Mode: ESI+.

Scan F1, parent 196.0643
81.0700 49 C6H9+
84.0447 56 C4H6NO+
100.0758 99 C5H10NO+
114.0915 39 C6H12NO+
196.0642 999 precursor
Result: [M+H]+ of C6H13NO4S; best candidate, uncertain: MES, O=S(=O)(O)CCN1CCOCC1. The spectrum may be mixed. Eluted at 216 s. Energy setting: 30.
Candidates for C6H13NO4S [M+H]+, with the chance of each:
  MES, O=S(=O)(O)CCN1CCOCC1 0.57
  CC(=O)CN(C)CCS(=O)(=O)O 0.07
  something else 0.36

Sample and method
Organism or sample type: Arabidopsis thaliana
Acquired on: Thermo Q Exactive HF hybrid Orbitrap
Method: HILIC amide, positive mode
Material: plant tissue
Data set: Arabidopsis Nit1 knockout metabolomics
Accession: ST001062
